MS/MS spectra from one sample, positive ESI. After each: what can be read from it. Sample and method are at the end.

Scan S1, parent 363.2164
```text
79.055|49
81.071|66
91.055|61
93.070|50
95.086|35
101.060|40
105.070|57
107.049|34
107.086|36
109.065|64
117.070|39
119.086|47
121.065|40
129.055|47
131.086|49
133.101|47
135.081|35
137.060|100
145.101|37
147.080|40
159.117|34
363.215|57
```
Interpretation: C21H31O5+; most likely C21H30O5 as [M+H]+. No structure assigned. RT = 572 s.
Annotated peaks: 79.055 C6H7+ | 81.071 C6H9+ | 91.055 C7H7+ | 93.070 C7H9+ | 95.086 C7H11+ | 101.060 C5H9O2+ | 105.070 C8H9+ | 107.049 C7H7O+ | 107.086 C8H11+ | 109.065 C7H9O+ | 117.070 C9H9+ | 119.086 C9H11+ | 121.065 C8H9O+ | 129.055 C6H9O3+ | 131.086 C10H11+ | 133.101 C10H13+ | 135.081 C9H11O+ | 137.060 C8H9O2+ | 145.101 C11H13+ | 147.080 C10H11O+ | 159.117 C12H15+ | 363.215 precursor

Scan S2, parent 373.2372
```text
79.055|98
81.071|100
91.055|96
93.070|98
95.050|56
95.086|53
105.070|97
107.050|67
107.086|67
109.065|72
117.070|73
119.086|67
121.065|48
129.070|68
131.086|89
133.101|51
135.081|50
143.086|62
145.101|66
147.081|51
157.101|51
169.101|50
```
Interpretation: [M+H]+ of C23H32O4; a weak lead is Prorenoate, CC12CCC(=O)C=C1C1CC1C1C2CCC2(C)C1CCC2(O)CCC(=O)O or something close to it. RT = 574 s.
Annotated peaks: 79.055 C6H7+ | 81.071 C6H9+ | 91.055 C7H7+ | 93.070 C7H9+ | 95.050 C6H7O+ | 95.086 C7H11+ | 105.070 C8H9+ | 107.050 C7H7O+ | 107.086 C8H11+ | 109.065 C7H9O+ | 117.070 C9H9+ | 119.086 C9H11+ | 121.065 C8H9O+ | 129.070 C10H9+ | 131.086 C10H11+ | 133.101 C10H13+ | 135.081 C9H11O+ | 143.086 C11H11+ | 145.101 C11H13+ | 147.081 C10H11O+ | 157.101 C12H13+ | 169.101 C13H13+
Ranked candidates for C23H32O4 [M+H]+: Prorenoate, CC12CCC(=O)C=C1C1CC1C1C2CCC2(C)C1CCC2(O)CCC(=O)O (16%) | CCC=CCC(O)C=CC=CCC=CC=CC(C=O)CC=CCCOC=O (6%) | something else (78%)

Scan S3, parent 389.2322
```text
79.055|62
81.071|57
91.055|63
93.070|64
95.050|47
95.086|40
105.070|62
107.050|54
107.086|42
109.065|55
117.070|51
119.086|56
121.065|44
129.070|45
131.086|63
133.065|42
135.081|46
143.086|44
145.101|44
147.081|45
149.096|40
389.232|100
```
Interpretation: Ion formula probably C23H33O5+. This scan alone may not settle the call. RT = 576 s.
Annotated peaks: 79.055 C6H7+ | 81.071 C6H9+ | 91.055 C7H7+ | 93.070 C7H9+ | 95.050 C6H7O+ | 95.086 C7H11+ | 105.070 C8H9+ | 107.050 C7H7O+ | 107.086 C8H11+ | 109.065 C7H9O+ | 117.070 C9H9+ | 119.086 C9H11+ | 121.065 C8H9O+ | 129.070 C10H9+ | 131.086 C10H11+ | 133.065 C9H9O+ | 135.081 C9H11O+ | 143.086 C11H11+ | 145.101 C11H13+ | 147.081 C10H11O+ | 149.096 C10H13O+ | 389.232 precursor
Ranked candidates for C23H32O5 [M+H]+: CC1CC2=CC(=O)CCC2C2CCC3(C)C(C4CC4C3(O)CCOC(=O)O)C12 (9%) | CC12CCC3C4CCC(=O)C=C4CCC3C1C1CCC1C2(O)CCOC(=O)O (3%) | CCC12CCC3C4CCC(=O)C=C4CCC3C1C1CC1C2(O)CCOC(=O)O (3%) | something else (85%)

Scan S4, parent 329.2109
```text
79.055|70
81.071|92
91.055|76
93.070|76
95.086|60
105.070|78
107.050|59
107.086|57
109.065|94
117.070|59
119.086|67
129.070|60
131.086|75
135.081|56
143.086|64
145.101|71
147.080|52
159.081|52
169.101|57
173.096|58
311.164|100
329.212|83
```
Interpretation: Composition C21H29O3+; not identified further. RT = 580 s.
Annotated peaks: 79.055 C6H7+ | 81.071 C6H9+ | 91.055 C7H7+ | 93.070 C7H9+ | 95.086 C7H11+ | 105.070 C8H9+ | 107.050 C7H7O+ | 107.086 C8H11+ | 109.065 C7H9O+ | 117.070 C9H9+ | 119.086 C9H11+ | 129.070 C10H9+ | 131.086 C10H11+ (C11H18O3 lost) | 135.081 C9H11O+ (C12H18O2 lost) | 143.086 C11H11+ (C10H18O3 lost) | 145.101 C11H13+ (C10H16O3 lost) | 147.080 C10H11O+ (C11H18O2 lost) | 159.081 C11H11O+ (C10H18O2 lost) | 169.101 C13H13+ (C8H16O3 lost) | 173.096 C12H13O+ (C9H16O2 lost) | 329.212 precursor

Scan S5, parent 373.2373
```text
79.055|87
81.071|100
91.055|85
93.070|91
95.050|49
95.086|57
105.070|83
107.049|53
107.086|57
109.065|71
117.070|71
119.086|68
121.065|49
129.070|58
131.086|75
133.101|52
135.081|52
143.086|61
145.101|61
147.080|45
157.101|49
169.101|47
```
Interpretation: [M+H]+ of C23H32O4; a weak lead is Prorenoate, CC12CCC(=O)C=C1C1CC1C1C2CCC2(C)C1CCC2(O)CCC(=O)O or something close to it. RT = 581 s.
Annotated peaks: 79.055 C6H7+ | 81.071 C6H9+ | 91.055 C7H7+ | 93.070 C7H9+ | 95.050 C6H7O+ | 95.086 C7H11+ | 105.070 C8H9+ | 107.049 C7H7O+ | 107.086 C8H11+ | 109.065 C7H9O+ | 117.070 C9H9+ | 119.086 C9H11+ | 121.065 C8H9O+ | 129.070 C10H9+ | 131.086 C10H11+ | 133.101 C10H13+ | 135.081 C9H11O+ | 143.086 C11H11+ | 145.101 C11H13+ | 147.080 C10H11O+ | 157.101 C12H13+ | 169.101 C13H13+
Ranked candidates for C23H32O4 [M+H]+: Prorenoate, CC12CCC(=O)C=C1C1CC1C1C2CCC2(C)C1CCC2(O)CCC(=O)O (16%) | CCC=CCC(O)C=CC=CCC=CC=CC(C=O)CC=CCCOC=O (6%) | something else (78%)

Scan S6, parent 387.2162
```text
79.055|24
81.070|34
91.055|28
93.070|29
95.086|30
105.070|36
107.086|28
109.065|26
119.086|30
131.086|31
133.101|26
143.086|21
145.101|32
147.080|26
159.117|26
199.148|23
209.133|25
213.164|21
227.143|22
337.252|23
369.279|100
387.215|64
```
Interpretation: Fragments with one fitting formula: 159.117 C12H15+, 145.101 C11H13+, 143.086 C11H11+, 133.101 C10H13+, 131.086 C10H11+, 119.086 C9H11+, 109.065 C7H9O+, 107.086 C8H11+, 105.070 C8H9+, 95.086 C7H11+, 93.070 C7H9+, 91.055 C7H7+, 81.070 C6H9+, 79.055 C6H7+. Often a marker: 91.055 (benzyl or tropylium); isomers are possible. RT = 587 s

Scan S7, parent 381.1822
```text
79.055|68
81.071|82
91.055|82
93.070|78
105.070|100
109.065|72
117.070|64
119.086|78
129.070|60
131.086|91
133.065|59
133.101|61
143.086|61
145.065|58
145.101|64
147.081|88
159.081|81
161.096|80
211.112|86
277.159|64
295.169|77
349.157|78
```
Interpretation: Ion formula probably C22H30KO3+. This ion alone may not settle the call. RT = 590 s.
Annotated peaks: 79.055 C6H7+ | 81.071 C6H9+ | 91.055 C7H7+ | 93.070 C7H9+ | 105.070 C8H9+ | 109.065 C7H9O+ | 117.070 C9H9+ | 119.086 C9H11+ | 129.070 C10H9+ | 131.086 C10H11+ | 133.065 C9H9O+ | 133.101 C10H13+ | 143.086 C11H11+ | 145.065 C10H9O+ | 145.101 C11H13+ | 147.081 C10H11O+ | 159.081 C11H11O+ | 161.096 C11H13O+ | 211.112 C15H15O+ (C7H15KO2 lost) | 277.159 C20H21O+ (C2H9KO2 lost) | 295.169 C20H23O2+ (C2H7KO lost) | 349.157 C21H26KO2+ (CH4O lost)

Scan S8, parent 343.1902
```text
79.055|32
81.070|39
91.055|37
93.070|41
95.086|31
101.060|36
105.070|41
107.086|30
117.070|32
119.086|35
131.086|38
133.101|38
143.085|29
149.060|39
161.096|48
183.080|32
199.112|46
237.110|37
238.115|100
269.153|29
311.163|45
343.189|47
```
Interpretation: Composition C21H27O4+; not identified further. This scan alone may not settle the call. RT = 591 s.
Annotated peaks: 79.055 C6H7+ | 81.070 C6H9+ | 91.055 C7H7+ | 93.070 C7H9+ | 95.086 C7H11+ | 101.060 C5H9O2+ | 105.070 C8H9+ | 107.086 C8H11+ | 117.070 C9H9+ | 119.086 C9H11+ | 131.086 C10H11+ | 133.101 C10H13+ | 143.085 C11H11+ | 149.060 C9H9O2+ (C12H18O2 lost) | 161.096 C11H13O+ (C10H14O3 lost) | 183.080 C13H11O+ (C8H16O3 lost) | 199.112 C14H15O+ (C7H12O3 lost) | 269.153 C18H21O2+ (C3H6O2 lost) | 343.189 precursor

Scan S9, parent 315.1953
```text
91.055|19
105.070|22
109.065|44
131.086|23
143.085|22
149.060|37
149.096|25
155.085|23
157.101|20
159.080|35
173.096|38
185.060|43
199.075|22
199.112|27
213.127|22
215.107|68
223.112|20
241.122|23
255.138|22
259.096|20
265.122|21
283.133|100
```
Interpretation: Composition C20H27O3+; not identified further. RT = 596 s.
Annotated peaks: 91.055 C7H7+ | 105.070 C8H9+ | 109.065 C7H9O+ | 131.086 C10H11+ (C10H16O3 lost) | 143.085 C11H11+ (C9H16O3 lost) | 149.060 C9H9O2+ (C11H18O lost) | 149.096 C10H13O+ (C10H14O2 lost) | 155.085 C12H11+ (C8H16O3 lost) | 157.101 C12H13+ (C8H14O3 lost) | 159.080 C11H11O+ (C9H16O2 lost) | 173.096 C12H13O+ (C8H14O2 lost) | 185.060 C12H9O2+ (C8H18O lost) | 199.075 C13H11O2+ (C7H16O lost) | 199.112 C14H15O+ (C6H12O2 lost) | 213.127 C15H17O+ (C5H10O2 lost) | 215.107 C14H15O2+ (C6H12O lost) | 241.122 C16H17O2+ (C4H10O lost) | 255.138 C17H19O2+ (C3H8O lost)

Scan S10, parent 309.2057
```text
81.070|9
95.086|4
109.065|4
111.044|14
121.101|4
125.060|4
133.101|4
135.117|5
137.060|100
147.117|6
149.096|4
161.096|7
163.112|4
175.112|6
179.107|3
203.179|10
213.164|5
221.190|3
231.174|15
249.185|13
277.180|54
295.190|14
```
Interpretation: C18H29O4+; most likely C18H28O4 as [M+H]+. No structure assigned. RT = 596 s.
Annotated peaks: 81.070 C6H9+ | 109.065 C7H9O+ | 111.044 C6H7O2+ (C12H22O2 lost) | 121.101 C9H13+ (C9H16O4 lost) | 135.117 C10H15+ (C8H14O4 lost) | 137.060 C8H9O2+ (C10H20O2 lost) | 147.117 C11H15+ (C7H14O4 lost) | 149.096 C10H13O+ (C8H16O3 lost) | 161.096 C11H13O+ (C7H16O3 lost) | 175.112 C12H15O+ (C6H14O3 lost) | 203.179 C15H23+ (C3H6O4 lost) | 213.164 C16H21+ (C2H8O4 lost) | 231.174 C16H23O+ (C2H6O3 lost) | 249.185 C16H25O2+ (C2H4O2 lost) | 277.180 C17H25O3+ (CH4O lost) | 295.190 C17H27O4+ (CH2 lost)

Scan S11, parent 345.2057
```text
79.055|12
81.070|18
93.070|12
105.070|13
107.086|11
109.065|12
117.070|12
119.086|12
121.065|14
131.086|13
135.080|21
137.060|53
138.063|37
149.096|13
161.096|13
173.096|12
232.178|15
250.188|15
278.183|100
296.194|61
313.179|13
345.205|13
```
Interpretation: Composition C21H29O4+; not identified further. RT = 599 s.
Annotated peaks: 79.055 C6H7+ | 81.070 C6H9+ | 93.070 C7H9+ | 105.070 C8H9+ | 107.086 C8H11+ | 109.065 C7H9O+ | 117.070 C9H9+ | 119.086 C9H11+ | 121.065 C8H9O+ | 131.086 C10H11+ | 135.080 C9H11O+ | 137.060 C8H9O2+ | 149.096 C10H13O+ (C11H16O3 lost) | 161.096 C11H13O+ (C10H16O3 lost) | 173.096 C12H13O+ (C9H16O3 lost) | 345.205 precursor

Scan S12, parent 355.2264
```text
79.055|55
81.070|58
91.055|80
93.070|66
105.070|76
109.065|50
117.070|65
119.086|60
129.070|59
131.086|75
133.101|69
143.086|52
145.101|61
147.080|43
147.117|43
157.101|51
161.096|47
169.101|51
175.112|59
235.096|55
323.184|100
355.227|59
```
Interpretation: Composition C23H31O3+; not identified further. RT = 601 s.
Annotated peaks: 79.055 C6H7+ | 81.070 C6H9+ | 91.055 C7H7+ | 93.070 C7H9+ | 105.070 C8H9+ | 109.065 C7H9O+ | 117.070 C9H9+ | 119.086 C9H11+ | 129.070 C10H9+ | 131.086 C10H11+ | 133.101 C10H13+ | 143.086 C11H11+ | 145.101 C11H13+ | 147.080 C10H11O+ | 147.117 C11H15+ | 157.101 C12H13+ (C11H18O3 lost) | 161.096 C11H13O+ (C12H18O2 lost) | 169.101 C13H13+ (C10H18O3 lost) | 175.112 C12H15O+ (C11H16O2 lost) | 355.227 precursor

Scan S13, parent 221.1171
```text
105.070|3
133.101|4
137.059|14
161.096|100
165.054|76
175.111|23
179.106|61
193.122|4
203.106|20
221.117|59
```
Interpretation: C13H17O3+; most likely C13H16O3 as [M+H]+. No structure assigned. RT = 616 s.
Annotated peaks: 133.101 C10H13+ (C3H4O3 lost) | 137.059 C8H9O2+ (C5H8O lost) | 161.096 C11H13O+ (C2H4O2 lost) | 165.054 C9H9O3+ (C4H8 lost) | 175.111 C12H15O+ (CH2O2 lost) | 179.106 C11H15O2+ (C2H2O lost) | 203.106 C13H15O2+ (H2O lost) | 221.117 precursor
Ranked candidates for C13H16O3 [M+H]+: CC(=O)C=CC12OC1(C)C=CC(=O)C2(C)C (29%) | 7-tert-butyl-1-oxaspiro[4.5]deca-6,9-diene-2,8-dione, CC(C)(C)C1=CC2(C=CC1=O)CCC(=O)O2 (5%) | something else (66%)

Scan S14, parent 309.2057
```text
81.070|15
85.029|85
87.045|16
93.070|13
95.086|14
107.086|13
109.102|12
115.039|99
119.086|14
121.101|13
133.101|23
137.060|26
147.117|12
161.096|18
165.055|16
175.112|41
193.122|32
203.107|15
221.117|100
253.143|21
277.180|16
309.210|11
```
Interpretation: C18H29O4+; most likely C18H28O4 as [M+H]+. No structure assigned. RT = 620 s.
Annotated peaks: 81.070 C6H9+ | 85.029 C4H5O2+ | 87.045 C4H7O2+ | 93.070 C7H9+ | 95.086 C7H11+ | 107.086 C8H11+ | 109.102 C8H13+ | 115.039 C5H7O3+ (C13H22O lost) | 119.086 C9H11+ (C9H18O4 lost) | 121.101 C9H13+ (C9H16O4 lost) | 133.101 C10H13+ (C8H16O4 lost) | 137.060 C8H9O2+ (C10H20O2 lost) | 147.117 C11H15+ (C7H14O4 lost) | 161.096 C11H13O+ (C7H16O3 lost) | 165.055 C9H9O3+ (C9H20O lost) | 175.112 C12H15O+ (C6H14O3 lost) | 193.122 C12H17O2+ (C6H12O2 lost) | 221.117 C13H17O3+ (C5H12O lost) | 253.143 C14H21O4+ (C4H8 lost) | 277.180 C17H25O3+ (CH4O lost)

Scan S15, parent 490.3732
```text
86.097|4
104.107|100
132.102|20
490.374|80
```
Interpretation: [M+H]+ of C26H51NO7; probably LDGCC 16:0, CCCCCCCCCCCCCCCC(=O)OCC(O)COC(OCC[N+](C)(C)C)C(=O)[O-] or a near isomer. RT = 622 s.
Annotated peaks: 104.107 C5H14NO+ | 132.102 C6H14NO2+ | 490.374 precursor
Ranked candidates for C26H51NO7 [M+H]+: LDGCC 16:0, CCCCCCCCCCCCCCCC(=O)OCC(O)COC(OCC[N+](C)(C)C)C(=O)[O-] (84%) | something else (16%)

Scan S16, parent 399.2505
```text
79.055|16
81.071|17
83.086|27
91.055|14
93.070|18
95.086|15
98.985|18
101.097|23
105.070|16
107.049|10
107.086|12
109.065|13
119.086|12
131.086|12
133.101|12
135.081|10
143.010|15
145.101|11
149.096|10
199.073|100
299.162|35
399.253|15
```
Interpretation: [M+H]+ of C18H39O7P; best candidate, uncertain: Tri(butoxyethyl)phosphate, CCCCOCCOP(=O)(OCCOCCCC)OCCOCCCC. RT = 627 s.
Annotated peaks: 79.055 C6H7+ | 81.071 C6H9+ | 83.086 C6H11+ | 91.055 C7H7+ | 93.070 C7H9+ | 95.086 C7H11+ | 98.985 H4O4P+ | 101.097 C6H13O+ | 105.070 C8H9+ | 107.049 C7H7O+ | 107.086 C8H11+ | 109.065 C7H9O+ | 119.086 C9H11+ | 131.086 C10H11+ | 133.101 C10H13+ | 135.081 C9H11O+ | 143.010 C2H8O5P+ | 145.101 C11H13+ | 149.096 C10H13O+ | 199.073 C6H16O5P+ | 299.162 C12H28O6P+ (C6H12O lost) | 399.253 precursor
Ranked candidates for C18H39O7P [M+H]+: Tri(butoxyethyl)phosphate, CCCCOCCOP(=O)(OCCOCCCC)OCCOCCCC (61%) | something else (39%)

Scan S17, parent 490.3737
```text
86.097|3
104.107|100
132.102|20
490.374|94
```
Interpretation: [M+H]+ of C26H51NO7; probably LDGCC 16:0, CCCCCCCCCCCCCCCC(=O)OCC(O)COC(OCC[N+](C)(C)C)C(=O)[O-] or a near isomer. RT = 628 s.
Annotated peaks: 104.107 C5H14NO+ | 132.102 C6H14NO2+ | 490.374 precursor
Ranked candidates for C26H51NO7 [M+H]+: LDGCC 16:0, CCCCCCCCCCCCCCCC(=O)OCC(O)COC(OCC[N+](C)(C)C)C(=O)[O-] (84%) | something else (16%)

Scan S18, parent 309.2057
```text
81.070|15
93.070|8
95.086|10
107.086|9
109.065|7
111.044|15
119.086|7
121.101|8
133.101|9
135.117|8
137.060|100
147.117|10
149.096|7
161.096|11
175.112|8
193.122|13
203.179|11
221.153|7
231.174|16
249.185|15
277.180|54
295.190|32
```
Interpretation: C18H29O4+; most likely C18H28O4 as [M+H]+. No structure assigned. RT = 631 s.
Annotated peaks: 81.070 C6H9+ | 93.070 C7H9+ | 95.086 C7H11+ | 107.086 C8H11+ | 109.065 C7H9O+ | 111.044 C6H7O2+ (C12H22O2 lost) | 119.086 C9H11+ (C9H18O4 lost) | 121.101 C9H13+ (C9H16O4 lost) | 133.101 C10H13+ (C8H16O4 lost) | 135.117 C10H15+ (C8H14O4 lost) | 137.060 C8H9O2+ (C10H20O2 lost) | 147.117 C11H15+ (C7H14O4 lost) | 149.096 C10H13O+ (C8H16O3 lost) | 161.096 C11H13O+ (C7H16O3 lost) | 175.112 C12H15O+ (C6H14O3 lost) | 193.122 C12H17O2+ (C6H12O2 lost) | 203.179 C15H23+ (C3H6O4 lost) | 221.153 C14H21O2+ (C4H8O2 lost) | 231.174 C16H23O+ (C2H6O3 lost) | 249.185 C16H25O2+ (C2H4O2 lost) | 277.180 C17H25O3+ (CH4O lost) | 295.190 C17H27O4+ (CH2 lost)

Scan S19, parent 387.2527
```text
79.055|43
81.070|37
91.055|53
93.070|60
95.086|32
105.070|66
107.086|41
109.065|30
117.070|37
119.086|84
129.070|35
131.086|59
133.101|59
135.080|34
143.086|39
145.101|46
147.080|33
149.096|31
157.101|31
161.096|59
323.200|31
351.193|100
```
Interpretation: Composition C24H35O4+; not identified further. RT = 631 s.
Annotated peaks: 79.055 C6H7+ | 81.070 C6H9+ | 91.055 C7H7+ | 93.070 C7H9+ | 95.086 C7H11+ | 105.070 C8H9+ | 107.086 C8H11+ | 109.065 C7H9O+ | 117.070 C9H9+ | 119.086 C9H11+ | 129.070 C10H9+ | 131.086 C10H11+ | 133.101 C10H13+ | 135.080 C9H11O+ | 143.086 C11H11+ | 145.101 C11H13+ | 147.080 C10H11O+ | 149.096 C10H13O+ | 157.101 C12H13+ | 161.096 C11H13O+ | 323.200 C22H27O2+ (C2H8O2 lost)

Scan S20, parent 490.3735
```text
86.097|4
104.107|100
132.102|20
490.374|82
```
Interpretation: [M+H]+ of C26H51NO7; probably LDGCC 16:0, CCCCCCCCCCCCCCCC(=O)OCC(O)COC(OCC[N+](C)(C)C)C(=O)[O-] or a near isomer. RT = 634 s.
Annotated peaks: 104.107 C5H14NO+ | 132.102 C6H14NO2+ | 490.374 precursor
Ranked candidates for C26H51NO7 [M+H]+: LDGCC 16:0, CCCCCCCCCCCCCCCC(=O)OCC(O)COC(OCC[N+](C)(C)C)C(=O)[O-] (84%) | something else (16%)

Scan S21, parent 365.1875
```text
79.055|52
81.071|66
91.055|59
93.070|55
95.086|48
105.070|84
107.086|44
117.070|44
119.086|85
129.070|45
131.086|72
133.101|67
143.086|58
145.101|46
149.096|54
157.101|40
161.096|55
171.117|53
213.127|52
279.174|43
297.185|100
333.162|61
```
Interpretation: Losses from the precursor: CH4O to 333.162. Fragments with one fitting formula: 171.117 C13H15+, 157.101 C12H13+, 149.096 C10H13O+, 145.101 C11H13+, 143.086 C11H11+, 133.101 C10H13+, 131.086 C10H11+, 129.070 C10H9+, 119.086 C9H11+, 117.070 C9H9+, 107.086 C8H11+, 105.070 C8H9+, 95.086 C7H11+, 93.070 C7H9+, 91.055 C7H7+. Often a marker: 91.055 (benzyl or tropylium); isomers are possible. Candidate ion formulas, none certain: C20H30O4P+, score 0.20. RT = 635 s

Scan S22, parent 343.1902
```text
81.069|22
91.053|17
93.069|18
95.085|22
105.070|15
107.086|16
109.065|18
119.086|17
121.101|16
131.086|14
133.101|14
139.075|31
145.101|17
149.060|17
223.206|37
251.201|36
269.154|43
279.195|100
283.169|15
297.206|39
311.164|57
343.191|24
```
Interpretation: Composition C21H27O4+; not identified further. RT = 638 s.
Annotated peaks: 81.069 C6H9+ | 91.053 C7H7+ | 93.069 C7H9+ | 95.085 C7H11+ | 105.070 C8H9+ | 107.086 C8H11+ | 109.065 C7H9O+ | 119.086 C9H11+ | 121.101 C9H13+ | 131.086 C10H11+ | 133.101 C10H13+ | 139.075 C8H11O2+ | 145.101 C11H13+ (C10H14O4 lost) | 149.060 C9H9O2+ (C12H18O2 lost) | 269.154 C18H21O2+ (C3H6O2 lost) | 283.169 C19H23O2+ (C2H4O2 lost) | 311.164 C20H23O3+ (CH4O lost) | 343.191 precursor

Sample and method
Source given for the study: environmental samples
Instrument: Q Exactive
Method: positive mode
Material: seawater dissolved organic matter
Extract: PPL solid-phase extraction
Title: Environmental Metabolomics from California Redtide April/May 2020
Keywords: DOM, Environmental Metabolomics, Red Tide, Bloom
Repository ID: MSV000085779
